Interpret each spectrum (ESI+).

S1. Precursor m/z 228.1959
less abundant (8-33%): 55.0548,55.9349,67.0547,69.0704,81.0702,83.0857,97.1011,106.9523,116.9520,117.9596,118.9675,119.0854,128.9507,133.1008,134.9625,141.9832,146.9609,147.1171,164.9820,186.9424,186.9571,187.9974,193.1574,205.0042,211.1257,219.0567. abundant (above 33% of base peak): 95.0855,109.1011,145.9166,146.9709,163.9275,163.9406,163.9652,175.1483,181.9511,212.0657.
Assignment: Composition C13H26NO2+; not identified further. Some main peaks are unassigned, so the spectrum may be mixed. Retention time: 2.3 min.

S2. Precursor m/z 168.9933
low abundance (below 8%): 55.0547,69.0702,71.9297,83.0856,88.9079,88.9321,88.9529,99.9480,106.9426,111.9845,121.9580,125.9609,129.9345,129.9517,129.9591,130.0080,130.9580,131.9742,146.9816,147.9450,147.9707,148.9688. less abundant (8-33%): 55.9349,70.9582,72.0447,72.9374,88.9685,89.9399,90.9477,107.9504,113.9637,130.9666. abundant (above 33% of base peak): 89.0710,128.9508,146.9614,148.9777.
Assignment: Reads as inorganic or metal-containing ion. Retention time: 2.4 min.

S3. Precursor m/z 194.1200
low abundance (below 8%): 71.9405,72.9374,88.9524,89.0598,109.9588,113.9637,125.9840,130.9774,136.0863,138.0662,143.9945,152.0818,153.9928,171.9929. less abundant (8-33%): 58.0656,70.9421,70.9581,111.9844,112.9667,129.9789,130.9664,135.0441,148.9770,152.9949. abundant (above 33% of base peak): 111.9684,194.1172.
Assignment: No confident match or formula. Retention time: 2.6 min.

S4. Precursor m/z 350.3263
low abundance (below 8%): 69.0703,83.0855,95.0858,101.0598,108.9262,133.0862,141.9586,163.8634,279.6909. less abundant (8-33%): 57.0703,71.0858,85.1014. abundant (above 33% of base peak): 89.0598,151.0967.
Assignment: [M+NH4]+ of C19H40O4; a weak lead is 2-[2-(2-tridecoxyethoxy)ethoxy]ethanol, CCCCCCCCCCCCCOCCOCCOCCO or something close to it. Class: Organooxygen compounds. Retention time: 2.7 min.
Chance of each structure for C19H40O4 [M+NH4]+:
2-[2-(2-tridecoxyethoxy)ethoxy]ethanol, CCCCCCCCCCCCCOCCOCCOCCO 0.34
2-[2-[2-(11-methyldodecoxy)ethoxy]ethoxy]ethanol, CC(C)CCCCCCCCCCOCCOCCOCCO 0.07
not listed 0.59
Peak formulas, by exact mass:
57.0703 = C4H9+
69.0703 = C5H9+
71.0858 = C5H11+
83.0855 = C6H11+
85.1014 = C6H13+
95.0858 = C7H11+
101.0598 = C5H9O2+
151.0967 = C6H15O4+

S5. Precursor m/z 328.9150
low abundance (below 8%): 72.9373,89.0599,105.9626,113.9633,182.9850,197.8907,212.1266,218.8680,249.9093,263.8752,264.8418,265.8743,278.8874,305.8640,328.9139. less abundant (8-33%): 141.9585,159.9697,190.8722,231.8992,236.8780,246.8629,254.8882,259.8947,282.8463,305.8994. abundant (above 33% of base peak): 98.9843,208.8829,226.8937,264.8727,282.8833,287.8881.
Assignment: Reads as inorganic or metal-containing ion. Retention time: 2.4 min.

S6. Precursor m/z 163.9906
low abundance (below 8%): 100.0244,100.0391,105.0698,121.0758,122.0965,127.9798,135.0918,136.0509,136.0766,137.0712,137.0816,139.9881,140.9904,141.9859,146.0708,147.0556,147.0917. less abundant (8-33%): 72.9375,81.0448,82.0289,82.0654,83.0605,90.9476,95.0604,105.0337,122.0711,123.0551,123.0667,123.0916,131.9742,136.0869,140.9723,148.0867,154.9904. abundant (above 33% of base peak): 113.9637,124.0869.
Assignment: Not annotated. Retention time: 2.6 min.

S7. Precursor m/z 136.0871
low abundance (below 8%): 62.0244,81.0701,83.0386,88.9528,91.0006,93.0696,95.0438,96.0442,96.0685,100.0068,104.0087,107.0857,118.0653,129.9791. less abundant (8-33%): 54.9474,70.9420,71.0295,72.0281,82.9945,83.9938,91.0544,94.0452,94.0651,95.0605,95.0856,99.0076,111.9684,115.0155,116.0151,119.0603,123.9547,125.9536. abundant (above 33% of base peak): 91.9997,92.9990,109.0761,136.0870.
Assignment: Tentative composition C7H10N3+. Retention time: 2.3 min.

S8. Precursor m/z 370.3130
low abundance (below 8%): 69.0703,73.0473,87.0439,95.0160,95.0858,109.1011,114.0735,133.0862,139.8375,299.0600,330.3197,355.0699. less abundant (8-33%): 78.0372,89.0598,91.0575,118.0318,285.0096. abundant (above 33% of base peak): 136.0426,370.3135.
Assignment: Not annotated. Retention time: 2.7 min.

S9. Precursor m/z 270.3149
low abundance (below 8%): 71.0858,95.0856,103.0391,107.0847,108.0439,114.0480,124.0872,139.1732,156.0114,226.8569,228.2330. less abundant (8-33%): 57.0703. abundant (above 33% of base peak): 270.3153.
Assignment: Composition C18H40N+; not identified further. Retention time: 2.7 min.

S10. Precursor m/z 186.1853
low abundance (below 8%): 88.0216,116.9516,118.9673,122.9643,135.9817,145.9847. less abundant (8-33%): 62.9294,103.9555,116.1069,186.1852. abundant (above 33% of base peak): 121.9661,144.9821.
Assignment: Tentative composition C11H24NO+. This spectrum alone may not be enough to confirm it. Some main peaks are unassigned, so the spectrum may be mixed. Retention time: 2.4 min.

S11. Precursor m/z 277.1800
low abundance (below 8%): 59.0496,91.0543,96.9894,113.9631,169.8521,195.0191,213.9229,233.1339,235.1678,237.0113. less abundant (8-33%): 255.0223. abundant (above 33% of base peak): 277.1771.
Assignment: No confident match or formula. Retention time: 2.4 min.

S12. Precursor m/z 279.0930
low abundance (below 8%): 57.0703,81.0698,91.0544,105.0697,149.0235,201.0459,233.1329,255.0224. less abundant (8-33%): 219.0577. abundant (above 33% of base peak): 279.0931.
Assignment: Tentative composition C18H16OP+. Retention time: 2.3 min.

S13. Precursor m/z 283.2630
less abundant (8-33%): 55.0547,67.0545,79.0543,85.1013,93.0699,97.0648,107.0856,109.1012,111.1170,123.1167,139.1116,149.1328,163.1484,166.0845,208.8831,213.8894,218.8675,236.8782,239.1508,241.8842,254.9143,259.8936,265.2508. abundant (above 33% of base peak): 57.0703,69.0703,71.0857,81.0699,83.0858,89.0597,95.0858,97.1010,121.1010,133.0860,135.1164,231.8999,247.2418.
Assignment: Tentatively the lipid FA 18:1 (C18H34O2, [M+H]+). Retention time: 2.6 min.
Peak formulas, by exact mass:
55.0547 = C4H7+
57.0703 = C4H9+
67.0545 = C5H7+
69.0703 = C5H9+
71.0857 = C5H11+
79.0543 = C6H7+
81.0699 = C6H9+
83.0858 = C6H11+
85.1013 = C6H13+
93.0699 = C7H9+
95.0858 = C7H11+
97.0648 = C6H9O+
97.1010 = C7H13+
107.0856 = C8H11+
109.1012 = C8H13+
111.1170 = C8H15+
121.1010 = C9H13+
123.1167 = C9H15+
135.1164 = C10H15+
139.1116 = C9H15O+
149.1328 = C11H17+
247.2418 = C18H31+
265.2508 = C18H33O+

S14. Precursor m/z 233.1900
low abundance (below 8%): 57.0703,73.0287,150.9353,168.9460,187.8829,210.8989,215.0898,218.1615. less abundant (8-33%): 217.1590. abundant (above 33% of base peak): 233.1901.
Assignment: Tentative composition C16H25O+. Retention time: 2.6 min.
Peak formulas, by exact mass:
57.0703 = C4H9+
217.1590 = C15H21O+
233.1901 = precursor

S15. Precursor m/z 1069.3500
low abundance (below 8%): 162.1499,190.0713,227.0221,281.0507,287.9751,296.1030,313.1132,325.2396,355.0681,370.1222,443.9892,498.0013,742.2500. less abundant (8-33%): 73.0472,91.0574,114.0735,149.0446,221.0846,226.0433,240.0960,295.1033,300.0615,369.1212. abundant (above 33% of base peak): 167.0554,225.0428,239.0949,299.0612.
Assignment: Reads as siloxane background ion. Retention time: 2.7 min.

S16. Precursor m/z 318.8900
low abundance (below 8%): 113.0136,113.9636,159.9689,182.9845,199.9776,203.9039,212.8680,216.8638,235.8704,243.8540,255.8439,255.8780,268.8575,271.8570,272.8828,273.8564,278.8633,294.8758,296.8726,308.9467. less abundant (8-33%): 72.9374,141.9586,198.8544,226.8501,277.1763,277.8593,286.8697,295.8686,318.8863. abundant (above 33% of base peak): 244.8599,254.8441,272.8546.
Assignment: Reads as inorganic or metal-containing ion. Retention time: 2.4 min.

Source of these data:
Instrument: Q Exactive
Sample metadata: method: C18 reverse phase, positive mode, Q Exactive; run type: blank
Dataset: ONR Primary - plasma
Accession: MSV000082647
